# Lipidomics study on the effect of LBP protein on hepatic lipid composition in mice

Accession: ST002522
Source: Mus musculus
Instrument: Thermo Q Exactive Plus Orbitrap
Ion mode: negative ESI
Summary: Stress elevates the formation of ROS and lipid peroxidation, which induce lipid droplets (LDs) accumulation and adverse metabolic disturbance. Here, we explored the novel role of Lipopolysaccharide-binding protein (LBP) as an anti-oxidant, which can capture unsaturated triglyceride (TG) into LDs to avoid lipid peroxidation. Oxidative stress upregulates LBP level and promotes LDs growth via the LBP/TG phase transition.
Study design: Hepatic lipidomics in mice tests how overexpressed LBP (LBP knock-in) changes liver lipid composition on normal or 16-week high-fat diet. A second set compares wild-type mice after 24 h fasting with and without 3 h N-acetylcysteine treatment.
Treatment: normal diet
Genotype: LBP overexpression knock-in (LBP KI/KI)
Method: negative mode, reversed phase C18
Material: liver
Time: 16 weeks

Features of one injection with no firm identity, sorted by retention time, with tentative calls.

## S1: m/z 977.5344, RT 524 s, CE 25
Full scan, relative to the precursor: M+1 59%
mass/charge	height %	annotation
78.9570	4
83.0460	4
102.9550	22	HNaO3P-
112.9839	6	C2H2NaO4-
152.9944	5
241.0098	18
283.2619	14	C18H35O2-
286.6977	4
303.0894	4
327.2307	11	C22H31O2-
355.0279	5
356.7332	4
419.2536	15
581.3091	12
909.5453	100	C49H82O13P-
Interpretation: Likely the lipid PI 40:6 (C49H83O13P, [M-H+HCOONa]-). Another ion of the same compound would help confirm this. Estimated probability 0.83.

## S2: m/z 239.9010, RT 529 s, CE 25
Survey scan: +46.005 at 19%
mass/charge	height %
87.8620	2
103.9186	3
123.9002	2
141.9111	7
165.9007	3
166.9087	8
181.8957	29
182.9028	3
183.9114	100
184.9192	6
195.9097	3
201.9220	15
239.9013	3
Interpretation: Reads as inorganic or metal-containing ion. Estimated probability 0.80.

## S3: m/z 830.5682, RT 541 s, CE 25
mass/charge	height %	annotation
140.0102	5	C2H7NO4P-
196.0356	3
198.9457	1
229.1925	6
255.2308	73	C16H31O2-
256.2344	6
257.2374	4
258.2406	2
259.2394	1
260.2436	1
283.2411	36	C21H31-
303.2301	9	C20H31O2-
304.2342	19
305.2374	13
306.2402	4
327.2306	100	C22H31O2-
434.2656	3
452.2743	16	C21H43NO7P-
453.3376	1
483.3096	1
522.5574	1
539.0292	1
762.3434	2
762.5035	73	C43H73NO8P-
762.6655	2
768.5372	3
769.5507	7	C47H78O6P-
770.5480	10
Interpretation: Tentatively the lipid PC 40:7 (C48H82NO8P, [M-H]-). Another ion of the same compound would help confirm this. Estimated probability 0.66. The spectrum may be mixed.

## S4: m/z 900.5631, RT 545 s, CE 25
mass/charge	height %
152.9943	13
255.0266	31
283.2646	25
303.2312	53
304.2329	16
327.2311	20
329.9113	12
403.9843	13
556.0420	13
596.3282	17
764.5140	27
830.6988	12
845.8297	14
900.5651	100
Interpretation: Likely the lipid PI 39:4 (C48H85O13P, [M-H]-). The selected precursor is its M+1 isotope peak. Estimated probability 0.88.

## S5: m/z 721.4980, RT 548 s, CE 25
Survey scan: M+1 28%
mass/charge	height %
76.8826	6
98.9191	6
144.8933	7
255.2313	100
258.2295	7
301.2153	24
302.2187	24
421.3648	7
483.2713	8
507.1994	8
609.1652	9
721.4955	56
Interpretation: Formula: undetermined. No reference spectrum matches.

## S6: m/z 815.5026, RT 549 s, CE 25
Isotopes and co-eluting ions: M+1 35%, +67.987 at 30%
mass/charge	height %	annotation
83.0567	3
152.9943	8
255.2309	31	C16H31O2-
258.9203	2
281.2466	91	C18H33O2-
465.2571	2
483.2676	2
747.5142	100	C40H76O10P-
Interpretation: Best ion formula, uncertain: C41H77NaO12P-.

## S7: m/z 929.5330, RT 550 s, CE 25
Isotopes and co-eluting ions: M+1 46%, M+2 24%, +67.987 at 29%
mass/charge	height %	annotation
145.8703	2
146.8198	2
152.9938	4
225.9101	2
241.0097	13
279.2314	12	C18H31O2-
283.2621	14	C18H35O2-
297.0363	2
419.2540	11
532.5098	2
581.3045	6
649.8810	2
861.5451	100	C45H82O13P-
861.6865	2
861.7401	3
Interpretation: Tentatively the lipid PI 36:2 (C45H83O13P, [M-H+HCOONa]-). Another ion of the same compound would help confirm this. Estimated probability 0.58.

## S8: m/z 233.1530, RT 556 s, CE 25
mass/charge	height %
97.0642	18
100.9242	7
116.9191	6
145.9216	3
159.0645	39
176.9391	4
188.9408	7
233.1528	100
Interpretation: Best ion formula, uncertain: C15H21O2-. Another ion of the same compound would help confirm this.

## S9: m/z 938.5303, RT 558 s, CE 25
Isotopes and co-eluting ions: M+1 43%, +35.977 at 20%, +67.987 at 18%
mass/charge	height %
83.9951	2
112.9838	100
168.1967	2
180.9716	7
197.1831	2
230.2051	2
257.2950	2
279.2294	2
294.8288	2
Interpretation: Best ion formula, uncertain: C47H80F3NO12P-. Another ion of the same compound would help confirm this. Estimated probability 0.52.

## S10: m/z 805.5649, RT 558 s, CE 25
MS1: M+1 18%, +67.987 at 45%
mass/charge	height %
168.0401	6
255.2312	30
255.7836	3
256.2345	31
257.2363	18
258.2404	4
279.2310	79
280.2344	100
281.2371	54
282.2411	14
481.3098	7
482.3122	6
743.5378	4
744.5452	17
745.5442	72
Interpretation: Neutral losses: C2H4O2 to 745.5442. Formula: undetermined. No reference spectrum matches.

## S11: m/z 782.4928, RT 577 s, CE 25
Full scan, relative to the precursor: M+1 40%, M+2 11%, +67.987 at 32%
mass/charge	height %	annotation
140.0102	2
196.0357	2
255.2312	32	C16H31O2-
279.2310	100	C18H31O2-
434.2637	1
452.2740	6
714.3574	1
714.5038	48	C39H73NO8P-
782.4913	1	C40H74NNaO10P- (precursor)
Interpretation: Likely the lipid PE 34:2 (C39H74NO8P, [M-H+HCOONa]-). Another ion of the same compound would help confirm this. Estimated probability 0.76.

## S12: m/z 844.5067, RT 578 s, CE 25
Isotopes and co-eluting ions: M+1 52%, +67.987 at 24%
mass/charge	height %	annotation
160.8835	9
162.9126	10
269.2468	68	C17H33O2-
279.2326	13
281.2475	15	C18H33O2-
283.2400	40	C21H31-
305.2466	33	C20H33O2-
327.2305	100	C22H31O2-
466.2883	16	C20H46NNaO7P-
536.2209	12
664.3875	10
776.5192	73	C44H75NO8P-
794.5673	17
Interpretation: Best ion formula, uncertain: C45H76NNaO10P-.

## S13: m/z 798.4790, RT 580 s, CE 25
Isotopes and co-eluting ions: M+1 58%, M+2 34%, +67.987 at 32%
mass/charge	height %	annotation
90.0170	4
279.2307	100	C18H31O2-
281.2465	32	C18H33O2-
446.2635	3
495.5585	4
642.7783	4
740.5226	31
798.4767	42	C43H74ClNO8P- (precursor)
Interpretation: Likely the lipid PE 38:6 (C43H74NO8P, [M+Cl]-). Another ion of the same compound would help confirm this. Estimated probability 0.75.

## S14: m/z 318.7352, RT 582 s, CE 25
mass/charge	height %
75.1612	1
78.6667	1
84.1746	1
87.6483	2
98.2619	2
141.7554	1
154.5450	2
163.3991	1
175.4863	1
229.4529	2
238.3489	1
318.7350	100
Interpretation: Reads as inorganic or metal-containing ion. A better scan would help confirm this. Estimated probability 0.78.

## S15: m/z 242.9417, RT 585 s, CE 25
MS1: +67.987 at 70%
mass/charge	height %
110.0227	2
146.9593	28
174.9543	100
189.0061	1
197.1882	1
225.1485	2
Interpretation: Reads as inorganic or metal-containing ion. A better scan would help confirm this. Estimated probability 0.78.
